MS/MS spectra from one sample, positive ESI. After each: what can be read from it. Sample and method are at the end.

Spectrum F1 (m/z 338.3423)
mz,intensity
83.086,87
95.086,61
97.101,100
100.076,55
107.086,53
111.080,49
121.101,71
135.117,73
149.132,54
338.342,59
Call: Fragments: 135.117 C10H15+, 121.101 C9H13+, 97.101 C7H13+, 83.086 C6H11+. Likely formula C22H43NO ([M+H]+, ion C22H44NO+). Likely class: Fatty Acyls. RT = 9.8 min

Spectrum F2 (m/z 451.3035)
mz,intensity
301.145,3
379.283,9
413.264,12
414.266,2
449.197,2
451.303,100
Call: Ion formula probably C24H44NaO6+. RT = 9.8 min

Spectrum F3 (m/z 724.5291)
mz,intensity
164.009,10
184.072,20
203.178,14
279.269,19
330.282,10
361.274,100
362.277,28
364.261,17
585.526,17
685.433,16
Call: Ion formula probably C41H75NO7P+. Likely class: Glycerophospholipids. A better scan would help confirm this. RT = 9.8 min

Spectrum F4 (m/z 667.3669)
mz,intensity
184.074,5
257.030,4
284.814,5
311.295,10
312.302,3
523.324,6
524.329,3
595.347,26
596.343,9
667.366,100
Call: No confident formula. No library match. RT = 10.0 min

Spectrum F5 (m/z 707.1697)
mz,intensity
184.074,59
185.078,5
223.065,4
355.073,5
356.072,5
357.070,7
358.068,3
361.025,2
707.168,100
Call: Likely siloxane background ion. A better scan would help confirm this. RT = 10.1 min

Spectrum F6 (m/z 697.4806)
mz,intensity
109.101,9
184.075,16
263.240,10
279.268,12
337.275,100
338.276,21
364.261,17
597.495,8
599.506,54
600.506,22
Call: Fragments: 337.275 C21H37O3+, 279.268 C19H35O+, 109.101 C8H13+. Likely formula C39H69O8P ([M+H]+, ion C39H70O8P+). Likely class: Glycerophospholipids. RT = 10.2 min

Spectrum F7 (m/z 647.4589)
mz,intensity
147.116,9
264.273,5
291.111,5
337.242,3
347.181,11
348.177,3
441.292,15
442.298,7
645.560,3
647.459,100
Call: Ion formula C42H64O3P+; adduct and structure open. A better scan would help confirm this. RT = 10.3 min

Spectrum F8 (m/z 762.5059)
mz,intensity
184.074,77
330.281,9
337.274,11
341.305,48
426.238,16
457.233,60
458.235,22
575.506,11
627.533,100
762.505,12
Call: Ion formula C41H74NNaO8P+; adduct and structure open. Likely class: Glycerophospholipids. A better scan would help confirm this. RT = 10.4 min

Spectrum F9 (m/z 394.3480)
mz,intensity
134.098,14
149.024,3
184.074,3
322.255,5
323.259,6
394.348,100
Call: Ion formula probably C28H44N+. A better scan would help confirm this. RT = 10.5 min

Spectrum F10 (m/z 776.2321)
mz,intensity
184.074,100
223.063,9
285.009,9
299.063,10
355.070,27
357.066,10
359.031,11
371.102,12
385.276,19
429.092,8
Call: Likely siloxane background ion. A better scan would help confirm this. RT = 10.6 min

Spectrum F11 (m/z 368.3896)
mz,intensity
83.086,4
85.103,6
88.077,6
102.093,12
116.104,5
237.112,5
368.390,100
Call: Ion formula probably C24H50NO+. A better scan would help confirm this. RT = 11.0 min

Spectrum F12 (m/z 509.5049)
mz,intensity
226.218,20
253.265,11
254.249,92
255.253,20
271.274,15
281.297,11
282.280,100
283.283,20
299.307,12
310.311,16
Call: Tentatively N-[2-(tetradecanoylamino)ethyl]hexadecanamide, CCCCCCCCCCCCCCCC(=O)NCCNC(=O)CCCCCCCCCCCCC or a related isomer (C32H64N2O2, [M+H]+). Likely class: Fatty Acyls. RT = 11.2 min.
Chance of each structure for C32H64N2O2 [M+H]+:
  N-[2-(tetradecanoylamino)ethyl]hexadecanamide, CCCCCCCCCCCCCCCC(=O)NCCNC(=O)CCCCCCCCCCCCC 0.50
  other 0.50

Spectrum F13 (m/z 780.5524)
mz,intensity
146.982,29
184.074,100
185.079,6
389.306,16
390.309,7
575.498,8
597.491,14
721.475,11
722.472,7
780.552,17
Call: Peaks explained: 722.472 C38H70NNaO8P+, 389.306 C25H41O3+, 146.982 C2H5NaO4P+. Ion formula probably C42H80NNaO8P+. Likely class: Glycerophospholipids. RT = 11.3 min

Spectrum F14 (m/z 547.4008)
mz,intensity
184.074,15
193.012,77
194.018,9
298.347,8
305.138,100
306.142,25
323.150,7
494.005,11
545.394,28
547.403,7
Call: Fragment formulas: 305.138 C17H21O5+, 193.012 C9H5O5+. Likely formula C33H54O6 ([M+H]+, ion C33H55O6+). Likely class: Benzene and substituted derivatives. RT = 11.4 min.
Chance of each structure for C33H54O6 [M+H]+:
  Tris(2-ethylhexyl)trimellitate, CCCCC(CC)COC(=O)c1ccc(C(=O)OCC(CC)CCCC)c(C(=O)OCC(CC)CCCC)c1 0.27
  trioctyl benzene-1,2,4-tricarboxylate, CCCCCCCCOC(=O)c1ccc(C(=O)OCCCCCCCC)c(C(=O)OCCCCCCCC)c1 0.19
  tris(6-methylheptyl) benzene-1,2,4-tricarboxylate, CC(C)CCCCCOC(=O)c1ccc(C(=O)OCCCCCC(C)C)c(C(=O)OCCCCCC(C)C)c1 0.05
  trioctan-2-yl benzene-1,2,4-tricarboxylate, CCCCCCC(C)OC(=O)c1ccc(C(=O)OC(C)CCCCCC)c(C(=O)OC(C)CCCCCC)c1 0.04
  other 0.45

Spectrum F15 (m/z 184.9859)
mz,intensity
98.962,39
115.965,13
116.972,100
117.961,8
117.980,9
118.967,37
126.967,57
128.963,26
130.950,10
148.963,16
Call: Likely inorganic or metal-containing ion. RT = 11.4 min

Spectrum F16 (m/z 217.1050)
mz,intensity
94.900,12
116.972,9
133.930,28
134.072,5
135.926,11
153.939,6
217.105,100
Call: Likely inorganic or metal-containing ion. RT = 11.5 min

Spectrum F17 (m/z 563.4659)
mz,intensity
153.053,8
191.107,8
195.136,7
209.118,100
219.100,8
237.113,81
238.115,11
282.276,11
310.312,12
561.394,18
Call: Ion formula probably C35H63O5+. Another ion of the same compound would help confirm this. RT = 11.6 min

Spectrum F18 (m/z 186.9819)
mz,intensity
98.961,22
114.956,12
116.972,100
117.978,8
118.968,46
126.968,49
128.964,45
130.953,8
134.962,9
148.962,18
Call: Likely inorganic or metal-containing ion. RT = 11.7 min

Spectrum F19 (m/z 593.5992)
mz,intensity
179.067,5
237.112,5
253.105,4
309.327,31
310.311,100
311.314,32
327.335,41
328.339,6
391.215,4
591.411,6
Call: Ion formula probably C38H77N2O2+. The call may need more than this one scan. RT = 11.8 min.
Chance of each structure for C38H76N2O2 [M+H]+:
  CCCCCCCCCCCCCCCCCC(=O)NCCNC(=O)CCCCCCCCCCCCCCCCC 0.36
  other 0.64

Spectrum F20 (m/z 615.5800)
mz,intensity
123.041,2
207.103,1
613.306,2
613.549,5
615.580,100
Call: Ion formula C38H76N2NaO2+; adduct and structure open. Another ion of the same compound would help confirm this. RT = 11.8 min

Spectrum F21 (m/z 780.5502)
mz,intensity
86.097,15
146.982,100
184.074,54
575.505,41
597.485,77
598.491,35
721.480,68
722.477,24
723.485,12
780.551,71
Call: Fragment formulas: 721.480 C39H71NaO8P+, 575.505 C37H67O4+, 146.982 C2H5NaO4P+, 86.097 C5H12N+. Likely formula C42H80NO8P ([M+Na]+, ion C42H80NNaO8P+). Likely class: Glycerophospholipids. RT = 11.8 min

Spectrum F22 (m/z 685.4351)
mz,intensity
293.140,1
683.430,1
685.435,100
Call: Ion formula C42H63NaO4P+; adduct and structure open. Another ion of the same compound would help confirm this. RT = 11.8 min

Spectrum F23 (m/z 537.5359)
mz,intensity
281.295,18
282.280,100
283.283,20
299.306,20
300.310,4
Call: Fragment formulas: 299.306 C18H39N2O+, 282.280 C18H36NO+, 281.295 C18H37N2+. Tentatively N-[2-(hexadecanoylamino)ethyl]hexadecanamide, CCCCCCCCCCCCCCCC(=O)NCCNC(=O)CCCCCCCCCCCCCCC or a related isomer (C34H68N2O2, [M+H]+). Likely class: Fatty Acyls. RT = 12.0 min.
Chance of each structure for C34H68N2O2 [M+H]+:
  N-[2-(hexadecanoylamino)ethyl]hexadecanamide, CCCCCCCCCCCCCCCC(=O)NCCNC(=O)CCCCCCCCCCCCCCC 0.68
  other 0.32

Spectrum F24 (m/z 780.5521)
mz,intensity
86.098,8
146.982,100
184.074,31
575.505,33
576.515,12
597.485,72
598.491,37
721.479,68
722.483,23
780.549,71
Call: Precursor loses C3H9N to 721.479. Fragment formulas: 721.479 C39H71NaO8P+, 576.515 C40H66NO+, 575.505 C37H67O4+, 146.982 C2H5NaO4P+. Likely formula C42H80NO8P ([M+Na]+, ion C42H80NNaO8P+). Likely class: Glycerophospholipids. RT = 12.4 min

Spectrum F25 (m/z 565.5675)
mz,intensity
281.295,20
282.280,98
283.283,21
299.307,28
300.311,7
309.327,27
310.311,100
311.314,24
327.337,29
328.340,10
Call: Fragments: 327.337 C20H43N2O+, 310.311 C20H40NO+, 299.307 C18H39N2O+, 282.280 C18H36NO+. Tentatively N-[2-(hexadecanoylamino)ethyl]octadecanamide, CCCCCCCCCCCCCCCCCC(=O)NCCNC(=O)CCCCCCCCCCCCCCC or a related isomer (C36H72N2O2, [M+H]+). Likely class: Fatty Acyls. RT = 13.0 min.
Chance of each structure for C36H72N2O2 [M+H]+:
  N-[2-(hexadecanoylamino)ethyl]octadecanamide, CCCCCCCCCCCCCCCCCC(=O)NCCNC(=O)CCCCCCCCCCCCCCC 0.43
  other 0.57

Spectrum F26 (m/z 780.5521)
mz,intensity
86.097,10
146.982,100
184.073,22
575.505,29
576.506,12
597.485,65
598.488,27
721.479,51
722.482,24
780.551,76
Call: Precursor loses C3H9N to 721.479. Fragment formulas: 721.479 C39H71NaO8P+, 575.505 C37H67O4+, 146.982 C2H5NaO4P+, 86.097 C5H12N+. Likely formula C42H80NO8P ([M+Na]+, ion C42H80NNaO8P+). Likely class: Glycerophospholipids. RT = 13.2 min

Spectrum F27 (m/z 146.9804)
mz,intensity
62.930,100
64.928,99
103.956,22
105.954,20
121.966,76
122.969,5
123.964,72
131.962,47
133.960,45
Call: Likely inorganic or metal-containing ion. RT = 13.2 min

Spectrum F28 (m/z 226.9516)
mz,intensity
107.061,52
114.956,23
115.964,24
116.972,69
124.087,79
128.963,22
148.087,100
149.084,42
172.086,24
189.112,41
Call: Likely inorganic or metal-containing ion. A better scan would help confirm this. RT = 13.2 min

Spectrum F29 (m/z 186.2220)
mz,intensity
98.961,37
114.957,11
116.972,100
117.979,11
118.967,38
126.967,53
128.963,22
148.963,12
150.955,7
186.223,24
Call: Ion formula probably C12H28N+. The call may need more than this one scan. Some main peaks are unassigned, so the spectrum may be mixed. RT = 13.2 min

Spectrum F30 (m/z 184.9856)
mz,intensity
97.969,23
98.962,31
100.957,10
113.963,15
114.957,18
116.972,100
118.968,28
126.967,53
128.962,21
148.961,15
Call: Likely inorganic or metal-containing ion. RT = 13.3 min

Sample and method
Source given for the study: food metagenome
Acquired on: maXis
Preparation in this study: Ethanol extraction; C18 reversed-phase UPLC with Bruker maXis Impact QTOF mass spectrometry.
Material: food
Method: C18 RP-UPLC, Bruker maXis Impact QTOF
Extract: ethanol
Project: ONR - Human Diet - QTOF
